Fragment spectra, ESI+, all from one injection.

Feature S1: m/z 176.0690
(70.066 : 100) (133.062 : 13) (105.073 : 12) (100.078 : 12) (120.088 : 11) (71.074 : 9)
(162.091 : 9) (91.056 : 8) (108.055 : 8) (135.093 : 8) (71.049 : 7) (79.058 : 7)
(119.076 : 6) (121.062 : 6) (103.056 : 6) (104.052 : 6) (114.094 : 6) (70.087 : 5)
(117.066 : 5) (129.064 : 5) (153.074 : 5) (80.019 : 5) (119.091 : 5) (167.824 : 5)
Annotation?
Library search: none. No confident formula. Neutral losses: HNCO to 133.062. Fragments with one fitting formula: 70.066 C4H8N+. Commonly read as 70.066 (proline immonium), though other structures fit. Eluted at 45 s.

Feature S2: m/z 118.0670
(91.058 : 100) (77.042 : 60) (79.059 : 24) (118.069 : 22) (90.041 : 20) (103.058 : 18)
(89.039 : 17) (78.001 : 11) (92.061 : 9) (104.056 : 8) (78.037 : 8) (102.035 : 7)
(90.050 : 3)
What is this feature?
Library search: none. No confident formula. Fragments with one fitting formula: 102.035 C7H4N+, 89.039 C7H5+. Eluted at 78 s.

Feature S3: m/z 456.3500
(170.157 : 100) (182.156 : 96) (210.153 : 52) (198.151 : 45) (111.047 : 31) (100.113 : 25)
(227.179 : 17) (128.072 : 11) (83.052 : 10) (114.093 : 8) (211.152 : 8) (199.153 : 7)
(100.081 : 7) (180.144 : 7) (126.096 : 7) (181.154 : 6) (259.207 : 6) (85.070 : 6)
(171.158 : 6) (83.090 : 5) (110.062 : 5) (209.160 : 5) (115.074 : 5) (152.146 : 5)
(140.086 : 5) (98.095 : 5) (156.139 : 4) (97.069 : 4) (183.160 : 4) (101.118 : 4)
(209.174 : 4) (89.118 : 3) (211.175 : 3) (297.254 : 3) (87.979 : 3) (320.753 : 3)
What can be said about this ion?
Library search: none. No confident formula. Fragments with one fitting formula: 114.093 C6H12NO+, 100.113 C6H14N+. Eluted at 80 s.

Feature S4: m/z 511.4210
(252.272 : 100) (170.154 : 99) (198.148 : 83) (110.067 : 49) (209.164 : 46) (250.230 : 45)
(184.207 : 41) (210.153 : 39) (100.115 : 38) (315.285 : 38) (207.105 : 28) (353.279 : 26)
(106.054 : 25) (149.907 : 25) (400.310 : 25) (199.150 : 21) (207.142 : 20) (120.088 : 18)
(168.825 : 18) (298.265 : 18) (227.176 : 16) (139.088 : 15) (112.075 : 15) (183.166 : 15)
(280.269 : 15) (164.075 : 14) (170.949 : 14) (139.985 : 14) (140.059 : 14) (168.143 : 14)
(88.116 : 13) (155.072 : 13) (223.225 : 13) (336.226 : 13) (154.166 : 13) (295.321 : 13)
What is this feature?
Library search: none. No confident formula. Fragments with one fitting formula: 155.072 C8H11O3+, 139.088 C7H11N2O+. Eluted at 94 s.

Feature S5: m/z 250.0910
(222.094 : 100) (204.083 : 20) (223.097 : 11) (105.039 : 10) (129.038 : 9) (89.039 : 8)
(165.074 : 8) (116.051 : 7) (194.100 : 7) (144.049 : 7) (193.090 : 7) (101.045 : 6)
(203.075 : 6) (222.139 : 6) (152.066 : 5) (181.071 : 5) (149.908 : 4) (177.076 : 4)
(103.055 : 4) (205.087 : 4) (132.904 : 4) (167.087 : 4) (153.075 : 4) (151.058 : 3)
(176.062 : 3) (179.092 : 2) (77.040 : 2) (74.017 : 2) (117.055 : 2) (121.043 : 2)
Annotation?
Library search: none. No confident formula. Fragments with one fitting formula: 116.051 C8H6N+, 89.039 C7H5+. Eluted at 95 s.

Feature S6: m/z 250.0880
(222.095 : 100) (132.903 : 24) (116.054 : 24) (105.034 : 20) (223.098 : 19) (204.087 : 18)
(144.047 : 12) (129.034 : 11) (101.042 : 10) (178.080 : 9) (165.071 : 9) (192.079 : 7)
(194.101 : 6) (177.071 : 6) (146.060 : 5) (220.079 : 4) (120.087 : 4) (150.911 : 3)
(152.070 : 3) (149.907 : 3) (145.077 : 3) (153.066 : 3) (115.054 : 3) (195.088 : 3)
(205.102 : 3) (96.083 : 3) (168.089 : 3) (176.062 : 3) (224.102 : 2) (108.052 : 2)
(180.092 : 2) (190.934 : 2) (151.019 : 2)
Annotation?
Ion formula C16H12NO2+; adduct and structure open. Eluted at 96 s.

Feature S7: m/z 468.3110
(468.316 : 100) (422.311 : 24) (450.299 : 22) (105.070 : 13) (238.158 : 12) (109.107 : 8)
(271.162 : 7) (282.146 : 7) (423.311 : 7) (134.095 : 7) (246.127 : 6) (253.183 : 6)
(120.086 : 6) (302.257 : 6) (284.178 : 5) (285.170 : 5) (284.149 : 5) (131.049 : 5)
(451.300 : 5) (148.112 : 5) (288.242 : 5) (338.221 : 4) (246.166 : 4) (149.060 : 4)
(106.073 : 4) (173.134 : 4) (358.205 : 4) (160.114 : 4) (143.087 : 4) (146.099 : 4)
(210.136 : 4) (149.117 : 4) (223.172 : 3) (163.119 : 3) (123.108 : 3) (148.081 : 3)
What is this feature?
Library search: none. No confident formula. Neutral losses: H2O to 450.299. Fragments with one fitting formula: 173.134 C13H17+, 143.087 C11H11+. Eluted at 125 s.

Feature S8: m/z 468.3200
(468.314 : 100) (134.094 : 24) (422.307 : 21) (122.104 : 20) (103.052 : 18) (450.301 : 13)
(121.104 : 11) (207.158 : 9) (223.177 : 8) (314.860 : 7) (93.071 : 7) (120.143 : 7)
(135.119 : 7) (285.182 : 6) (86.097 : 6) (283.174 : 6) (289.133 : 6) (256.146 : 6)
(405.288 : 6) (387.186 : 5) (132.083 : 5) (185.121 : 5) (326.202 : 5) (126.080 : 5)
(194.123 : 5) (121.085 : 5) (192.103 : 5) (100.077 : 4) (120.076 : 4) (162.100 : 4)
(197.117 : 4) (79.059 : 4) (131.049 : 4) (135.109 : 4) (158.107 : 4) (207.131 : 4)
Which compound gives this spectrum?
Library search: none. No confident formula. Fragments with one fitting formula: 100.077 C5H10NO+, 93.071 C7H9+, 86.097 C5H12N+. Commonly read as 86.097 (leucine or isoleucine immonium), though other structures fit. Eluted at 128 s.

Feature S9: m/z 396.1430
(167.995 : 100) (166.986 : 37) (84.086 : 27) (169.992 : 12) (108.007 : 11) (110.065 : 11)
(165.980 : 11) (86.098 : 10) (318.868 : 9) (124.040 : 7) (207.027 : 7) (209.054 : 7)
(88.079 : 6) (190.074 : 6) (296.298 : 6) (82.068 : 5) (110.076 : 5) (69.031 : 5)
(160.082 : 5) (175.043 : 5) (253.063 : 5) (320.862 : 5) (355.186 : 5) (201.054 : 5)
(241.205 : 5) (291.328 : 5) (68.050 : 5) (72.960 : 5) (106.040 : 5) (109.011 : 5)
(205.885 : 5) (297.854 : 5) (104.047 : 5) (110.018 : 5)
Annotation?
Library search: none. No confident formula. Fragments with one fitting formula: 124.040 C6H6NO2+, 86.098 C5H12N+. Eluted at 189 s.

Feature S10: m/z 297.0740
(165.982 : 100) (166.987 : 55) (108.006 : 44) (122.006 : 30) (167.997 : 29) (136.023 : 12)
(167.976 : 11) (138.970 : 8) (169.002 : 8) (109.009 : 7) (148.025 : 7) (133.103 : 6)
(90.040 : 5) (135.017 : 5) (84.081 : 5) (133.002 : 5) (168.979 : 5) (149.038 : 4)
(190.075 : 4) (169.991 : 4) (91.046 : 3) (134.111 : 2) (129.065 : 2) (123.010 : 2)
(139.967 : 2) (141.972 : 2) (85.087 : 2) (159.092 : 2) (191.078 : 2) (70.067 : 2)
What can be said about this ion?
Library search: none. No confident formula. Fragments with one fitting formula: 84.081 C5H10N+. Eluted at 215 s.

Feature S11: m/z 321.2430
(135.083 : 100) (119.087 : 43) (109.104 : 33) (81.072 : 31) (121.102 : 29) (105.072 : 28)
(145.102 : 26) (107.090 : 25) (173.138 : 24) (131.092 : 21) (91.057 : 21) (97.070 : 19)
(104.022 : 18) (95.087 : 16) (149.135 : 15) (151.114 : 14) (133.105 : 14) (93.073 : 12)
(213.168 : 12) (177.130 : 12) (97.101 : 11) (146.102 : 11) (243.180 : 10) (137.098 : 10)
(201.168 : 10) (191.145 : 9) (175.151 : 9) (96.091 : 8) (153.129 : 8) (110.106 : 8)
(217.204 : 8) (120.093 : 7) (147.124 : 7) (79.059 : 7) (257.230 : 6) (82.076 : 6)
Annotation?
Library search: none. No confident formula. Fragments with one fitting formula: 145.102 C11H13+, 137.098 C9H13O+, 121.102 C9H13+, 119.087 C9H11+. Eluted at 274 s.

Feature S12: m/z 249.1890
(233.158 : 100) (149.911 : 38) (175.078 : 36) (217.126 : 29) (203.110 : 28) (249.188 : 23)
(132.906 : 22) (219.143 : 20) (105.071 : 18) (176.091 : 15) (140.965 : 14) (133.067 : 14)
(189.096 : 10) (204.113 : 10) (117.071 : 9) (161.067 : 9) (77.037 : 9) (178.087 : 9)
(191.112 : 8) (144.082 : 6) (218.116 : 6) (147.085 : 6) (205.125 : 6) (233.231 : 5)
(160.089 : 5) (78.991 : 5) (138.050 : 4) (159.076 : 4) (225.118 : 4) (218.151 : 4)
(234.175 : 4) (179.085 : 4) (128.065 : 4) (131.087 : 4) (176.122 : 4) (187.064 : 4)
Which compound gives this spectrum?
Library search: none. No confident formula. Eluted at 292 s.

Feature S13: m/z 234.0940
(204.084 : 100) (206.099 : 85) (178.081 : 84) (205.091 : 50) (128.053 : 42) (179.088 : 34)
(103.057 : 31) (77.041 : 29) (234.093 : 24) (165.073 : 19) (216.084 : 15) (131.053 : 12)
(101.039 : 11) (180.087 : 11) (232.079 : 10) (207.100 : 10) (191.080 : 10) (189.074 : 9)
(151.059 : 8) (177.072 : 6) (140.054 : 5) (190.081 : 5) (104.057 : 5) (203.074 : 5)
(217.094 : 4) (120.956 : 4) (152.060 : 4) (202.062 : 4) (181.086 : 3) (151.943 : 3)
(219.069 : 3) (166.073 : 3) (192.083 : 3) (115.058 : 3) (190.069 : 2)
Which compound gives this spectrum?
Tentative composition C16H12NO+. This spectrum alone may not be enough to confirm it. Eluted at 300 s.

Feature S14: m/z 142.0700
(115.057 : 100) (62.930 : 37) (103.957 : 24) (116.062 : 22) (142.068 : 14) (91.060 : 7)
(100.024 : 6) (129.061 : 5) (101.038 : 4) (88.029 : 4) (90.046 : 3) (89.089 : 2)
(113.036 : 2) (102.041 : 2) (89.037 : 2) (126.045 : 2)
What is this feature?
Tentative composition C7H12NS+. Eluted at 347 s.

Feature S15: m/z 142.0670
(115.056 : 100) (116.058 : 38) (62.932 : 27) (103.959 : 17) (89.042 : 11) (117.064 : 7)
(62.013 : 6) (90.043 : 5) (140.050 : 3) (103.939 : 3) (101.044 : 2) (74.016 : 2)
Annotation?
Tentative composition C10H8N+. This spectrum alone may not be enough to confirm it. Some main peaks are unassigned, so the spectrum may be mixed. Eluted at 348 s.

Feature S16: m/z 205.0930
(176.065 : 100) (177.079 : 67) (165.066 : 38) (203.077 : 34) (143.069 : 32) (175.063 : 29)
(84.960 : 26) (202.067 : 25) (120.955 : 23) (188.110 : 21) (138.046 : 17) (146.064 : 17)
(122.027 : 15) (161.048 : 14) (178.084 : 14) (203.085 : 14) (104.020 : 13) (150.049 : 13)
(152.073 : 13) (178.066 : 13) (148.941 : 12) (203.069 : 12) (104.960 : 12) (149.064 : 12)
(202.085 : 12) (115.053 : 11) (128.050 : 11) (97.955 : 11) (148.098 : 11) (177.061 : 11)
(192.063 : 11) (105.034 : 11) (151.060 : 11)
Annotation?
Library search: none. No confident formula. Neutral losses: C2H4 to 177.061, 3 H2O to 151.060. Eluted at 351 s.

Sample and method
Acquired on: Xevo G2 Q-Tof
Preparation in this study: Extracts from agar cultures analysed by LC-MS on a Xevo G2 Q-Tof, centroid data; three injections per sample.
Sample metadata: run type: medium control; medium: LB
Study: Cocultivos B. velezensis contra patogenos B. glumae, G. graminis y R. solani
